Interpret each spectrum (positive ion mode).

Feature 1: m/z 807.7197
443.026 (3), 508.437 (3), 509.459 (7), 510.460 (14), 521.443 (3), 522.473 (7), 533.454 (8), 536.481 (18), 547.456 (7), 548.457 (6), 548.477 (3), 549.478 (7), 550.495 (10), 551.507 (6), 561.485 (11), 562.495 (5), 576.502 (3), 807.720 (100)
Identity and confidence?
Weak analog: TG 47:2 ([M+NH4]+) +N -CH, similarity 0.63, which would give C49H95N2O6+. Elutes at 12.0 min.

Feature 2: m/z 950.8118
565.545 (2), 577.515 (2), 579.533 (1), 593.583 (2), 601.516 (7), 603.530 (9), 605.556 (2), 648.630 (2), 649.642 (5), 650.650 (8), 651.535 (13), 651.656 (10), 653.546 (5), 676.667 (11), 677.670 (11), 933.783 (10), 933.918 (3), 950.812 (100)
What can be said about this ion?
Best ion formula, uncertain: C61H108NO6+. Class: Glycerolipids. Elutes at 11.9 min.
Fragment ions: 577.515 C37H69O4+; 579.533 C37H71O4+; 593.583 C39H77O3+; 601.516 C39H69O4+; 605.556 C39H73O4+; 648.630 C42H82NO3+; 650.650 C42H84NO3+; 651.535 C43H71O4+; 653.546 C43H73O4+; 676.667 C44H86NO3+; 950.812 C61H108NO6+ (precursor)

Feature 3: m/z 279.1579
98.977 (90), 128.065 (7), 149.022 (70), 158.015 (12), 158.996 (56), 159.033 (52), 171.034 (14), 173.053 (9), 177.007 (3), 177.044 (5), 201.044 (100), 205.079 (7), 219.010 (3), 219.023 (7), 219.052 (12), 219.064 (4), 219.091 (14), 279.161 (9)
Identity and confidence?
Likely calcium adduct ion: CaC10H27N2O4+. Elutes at 12.1 min.

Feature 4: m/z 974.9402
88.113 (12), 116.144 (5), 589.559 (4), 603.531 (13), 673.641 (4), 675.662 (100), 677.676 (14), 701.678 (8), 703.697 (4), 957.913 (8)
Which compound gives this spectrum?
Best ion formula, uncertain: C63H124NO5+. Elutes at 12.0 min.
Fragment ions: 675.662 C45H87O3+; 677.676 C45H89O3+; 701.678 C47H89O3+

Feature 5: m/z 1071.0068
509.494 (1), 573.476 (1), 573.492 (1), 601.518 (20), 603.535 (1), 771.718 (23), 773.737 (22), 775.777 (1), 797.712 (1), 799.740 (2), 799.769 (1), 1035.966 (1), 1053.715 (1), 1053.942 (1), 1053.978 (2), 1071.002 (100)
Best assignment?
Ion C69H132NO6+, likely [M+NH4]+ of C69H128O6; structure open. Class: Glycerolipids. Elutes at 12.3 min.
Fragment ions: 601.518 C39H69O4+; 603.535 C39H71O4+; 771.718 C51H95O4+; 773.737 C51H97O4+; 1053.978 C69H129O6+ (loss of NH3); 1071.002 C69H132NO6+ (precursor)

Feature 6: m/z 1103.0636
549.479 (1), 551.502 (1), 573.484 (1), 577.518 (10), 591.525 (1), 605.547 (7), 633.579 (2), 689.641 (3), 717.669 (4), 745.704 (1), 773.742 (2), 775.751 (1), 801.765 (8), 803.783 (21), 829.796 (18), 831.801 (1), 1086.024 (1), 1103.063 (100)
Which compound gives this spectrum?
Best ion formula, uncertain: C71H140NO6+. Elutes at 13.4 min.
Fragment ions: 633.579 C41H77O4+; 689.641 C45H85O4+; 745.704 C49H93O4+; 773.742 C51H97O4+; 775.751 C51H99O4+; 801.765 C53H101O4+; 803.783 C53H103O4+; 829.796 C55H105O4+; 1103.063 C71H140NO6+ (precursor)

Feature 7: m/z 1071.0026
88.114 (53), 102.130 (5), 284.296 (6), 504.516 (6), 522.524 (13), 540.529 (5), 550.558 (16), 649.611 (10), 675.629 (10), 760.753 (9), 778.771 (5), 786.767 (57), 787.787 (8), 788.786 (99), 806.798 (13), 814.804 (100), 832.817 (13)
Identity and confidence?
Best ion formula, uncertain: C69H132NO6+. Elutes at 11.4 min.
Fragment ions: 284.296 C18H38NO+; 504.516 C34H66NO+; 649.611 C42H81O4+; 675.629 C44H83O4+; 760.753 C50H98NO3+; 778.771 C50H100NO4+; 786.767 C52H100NO3+; 787.787 C53H103O3+; 788.786 C52H102NO3+; 806.798 C52H104NO4+; 814.804 C54H104NO3+; 832.817 C54H106NO4+

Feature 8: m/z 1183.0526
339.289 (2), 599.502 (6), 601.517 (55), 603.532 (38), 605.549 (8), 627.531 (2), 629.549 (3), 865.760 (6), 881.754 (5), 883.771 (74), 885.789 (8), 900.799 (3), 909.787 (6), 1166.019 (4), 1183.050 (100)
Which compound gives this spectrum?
Ion C75H140NO8+, likely [M+NH4]+ of C75H136O8; structure open. Elutes at 11.3 min.

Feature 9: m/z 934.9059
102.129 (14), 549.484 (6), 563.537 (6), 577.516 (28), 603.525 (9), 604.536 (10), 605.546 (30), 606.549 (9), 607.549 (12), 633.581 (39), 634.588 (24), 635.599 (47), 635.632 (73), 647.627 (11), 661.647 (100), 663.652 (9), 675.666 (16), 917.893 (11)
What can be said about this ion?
Best ion formula, uncertain: C60H120NO5+. Elutes at 11.8 min.
Fragment ions: 563.537 C37H71O3+; 635.599 C41H79O4+; 635.632 C42H83O3+; 661.647 C44H85O3+; 675.666 C45H87O3+; 917.893 C60H117O5+ (loss of NH3)

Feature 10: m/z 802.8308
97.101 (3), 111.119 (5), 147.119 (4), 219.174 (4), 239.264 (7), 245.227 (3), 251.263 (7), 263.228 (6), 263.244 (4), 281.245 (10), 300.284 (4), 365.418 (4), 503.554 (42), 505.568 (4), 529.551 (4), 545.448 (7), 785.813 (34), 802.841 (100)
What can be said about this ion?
Neutral losses: NH3 to 785.813. By mass alone: 97.101 C7H13+. Elutes at 12.2 min.

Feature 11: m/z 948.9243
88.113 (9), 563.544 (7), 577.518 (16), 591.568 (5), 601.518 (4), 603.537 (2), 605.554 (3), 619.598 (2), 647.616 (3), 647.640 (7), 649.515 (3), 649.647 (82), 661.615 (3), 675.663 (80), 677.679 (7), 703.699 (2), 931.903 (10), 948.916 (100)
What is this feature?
Neutral losses: NH3 to 931.903. By mass alone: 88.113 C5H14N+. Elutes at 11.9 min.

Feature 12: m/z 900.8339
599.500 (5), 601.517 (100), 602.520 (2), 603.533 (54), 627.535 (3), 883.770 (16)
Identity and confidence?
Best ion formula, uncertain: C58H110NO5+. Another ion of the same compound would help confirm this. Elutes at 11.1 min.
Fragment ions: 601.517 C39H69O4+; 603.533 C39H71O4+

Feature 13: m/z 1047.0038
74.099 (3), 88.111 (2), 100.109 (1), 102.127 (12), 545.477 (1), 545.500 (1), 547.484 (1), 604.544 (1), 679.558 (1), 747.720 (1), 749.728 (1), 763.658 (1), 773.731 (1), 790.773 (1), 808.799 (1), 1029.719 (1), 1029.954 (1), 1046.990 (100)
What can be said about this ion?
By mass alone: 102.127 C6H16N+, 88.111 C5H14N+. Elutes at 11.5 min.

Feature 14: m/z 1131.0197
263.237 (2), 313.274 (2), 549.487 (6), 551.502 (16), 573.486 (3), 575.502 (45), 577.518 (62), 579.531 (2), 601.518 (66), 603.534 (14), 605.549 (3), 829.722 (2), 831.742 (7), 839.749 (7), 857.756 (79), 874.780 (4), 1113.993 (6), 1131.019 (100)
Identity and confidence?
Ion C71H136NO8+, likely [M+NH4]+ of C71H132O8; structure open. Much of the strong signal is not assigned to this ion. Elutes at 11.2 min.

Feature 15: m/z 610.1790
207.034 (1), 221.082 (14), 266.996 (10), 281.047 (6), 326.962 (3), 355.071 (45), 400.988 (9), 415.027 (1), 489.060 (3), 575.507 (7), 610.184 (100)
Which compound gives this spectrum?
Likely siloxane background ion. Elutes at 12.4 min.

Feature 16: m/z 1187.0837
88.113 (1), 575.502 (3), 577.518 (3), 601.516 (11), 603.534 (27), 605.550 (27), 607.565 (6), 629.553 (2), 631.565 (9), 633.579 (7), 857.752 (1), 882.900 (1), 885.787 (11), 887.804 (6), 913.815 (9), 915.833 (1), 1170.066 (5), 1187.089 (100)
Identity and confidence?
Best ion formula, uncertain: C75H144NO8+. Elutes at 11.7 min.

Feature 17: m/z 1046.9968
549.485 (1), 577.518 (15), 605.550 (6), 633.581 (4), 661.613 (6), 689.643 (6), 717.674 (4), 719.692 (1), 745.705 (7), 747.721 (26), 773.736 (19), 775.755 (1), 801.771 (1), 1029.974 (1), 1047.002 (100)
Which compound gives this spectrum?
Ion C67H132NO6+, likely [M+NH4]+ of C67H128O6; structure open. Elutes at 12.4 min.
Fragment ions: 577.518 C37H69O4+; 605.550 C39H73O4+; 633.581 C41H77O4+; 661.613 C43H81O4+; 689.643 C45H85O4+; 717.674 C47H89O4+; 745.705 C49H93O4+; 747.721 C49H95O4+; 773.736 C51H97O4+; 1047.002 C67H132NO6+ (precursor)

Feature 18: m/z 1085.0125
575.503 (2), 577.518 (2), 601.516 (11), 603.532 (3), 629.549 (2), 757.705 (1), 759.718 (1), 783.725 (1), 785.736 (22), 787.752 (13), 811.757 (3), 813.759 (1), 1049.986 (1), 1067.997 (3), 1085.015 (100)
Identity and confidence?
Best ion formula, uncertain: C70H134NO6+. Elutes at 12.3 min.
Fragment ions: 601.516 C39H69O4+; 603.532 C39H71O4+; 629.549 C41H73O4+; 757.705 C50H93O4+; 759.718 C50H95O4+; 785.736 C52H97O4+; 787.752 C52H99O4+; 811.757 C54H99O4+; 1067.997 C70H131O6+ (loss of NH3); 1085.015 C70H134NO6+ (precursor)

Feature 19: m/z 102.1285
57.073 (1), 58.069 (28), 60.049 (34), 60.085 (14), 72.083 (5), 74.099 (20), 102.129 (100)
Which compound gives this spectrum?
Best ion formula, uncertain: C6H16N+. Elutes at 12.2 min.

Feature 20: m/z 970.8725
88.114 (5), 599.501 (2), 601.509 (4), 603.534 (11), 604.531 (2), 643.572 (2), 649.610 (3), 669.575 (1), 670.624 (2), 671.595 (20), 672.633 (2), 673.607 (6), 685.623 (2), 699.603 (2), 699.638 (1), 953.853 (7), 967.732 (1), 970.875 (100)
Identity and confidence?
Best ion formula, uncertain: C62H116NO6+. Elutes at 11.1 min.
Fragment ions: 599.501 C39H67O4+; 603.534 C39H71O4+; 604.531 C38H70NO4+; 643.572 C42H75O4+; 649.610 C42H81O4+; 671.595 C44H79O4+; 672.633 C44H82NO3+; 953.853 C62H113O6+ (loss of NH3); 970.875 C62H116NO6+ (precursor)

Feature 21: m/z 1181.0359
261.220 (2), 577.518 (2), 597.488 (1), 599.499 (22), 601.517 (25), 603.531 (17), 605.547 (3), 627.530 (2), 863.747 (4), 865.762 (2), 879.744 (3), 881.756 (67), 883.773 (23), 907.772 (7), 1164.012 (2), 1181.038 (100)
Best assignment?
Best ion formula, uncertain: C75H138NO8+. Class: Glycerolipids. Elutes at 11.1 min.
Fragment ions: 863.747 C57H99O5+; 879.744 C57H99O6+; 881.756 C57H101O6+; 883.773 C57H103O6+; 907.772 C59H103O6+; 1181.038 C75H138NO8+ (precursor)

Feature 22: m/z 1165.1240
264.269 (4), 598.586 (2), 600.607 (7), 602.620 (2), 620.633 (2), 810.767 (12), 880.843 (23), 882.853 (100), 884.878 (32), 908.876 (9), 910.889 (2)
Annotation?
Best ion formula, uncertain: C77H146NO5+. Elutes at 12.0 min.

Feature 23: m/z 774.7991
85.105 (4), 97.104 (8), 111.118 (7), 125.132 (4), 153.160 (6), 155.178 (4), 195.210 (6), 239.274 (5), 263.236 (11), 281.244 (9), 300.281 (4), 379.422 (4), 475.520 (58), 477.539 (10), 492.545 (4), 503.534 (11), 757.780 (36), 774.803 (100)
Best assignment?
Neutral losses: NH3 to 757.780. By mass alone: 125.132 C9H17+, 111.118 C8H15+. Elutes at 11.9 min.

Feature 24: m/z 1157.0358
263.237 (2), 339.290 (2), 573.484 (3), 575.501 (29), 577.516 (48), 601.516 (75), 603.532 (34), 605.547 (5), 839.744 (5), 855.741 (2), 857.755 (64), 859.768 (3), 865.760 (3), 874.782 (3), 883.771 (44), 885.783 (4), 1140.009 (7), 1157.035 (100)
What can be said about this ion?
Ion C73H138NO8+, likely [M+NH4]+ of C73H134O8; structure open. Elutes at 11.2 min.

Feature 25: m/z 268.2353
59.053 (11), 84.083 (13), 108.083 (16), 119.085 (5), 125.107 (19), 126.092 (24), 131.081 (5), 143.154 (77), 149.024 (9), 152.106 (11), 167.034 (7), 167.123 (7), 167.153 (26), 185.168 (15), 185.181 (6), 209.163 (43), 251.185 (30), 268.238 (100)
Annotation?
Neutral losses: C3H9N to 209.163. By mass alone: 143.154 C8H19N2+. Elutes at 13.2 min.

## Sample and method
Sample origin: Homo sapiens
Method: positive ion mode
Time: 7 days
Dose: 1 uM
Material: white adipose tissue
Study: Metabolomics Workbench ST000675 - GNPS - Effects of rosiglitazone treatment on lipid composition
Keywords: Metabolomics Workbench, ST000675, MS analysis
Accession: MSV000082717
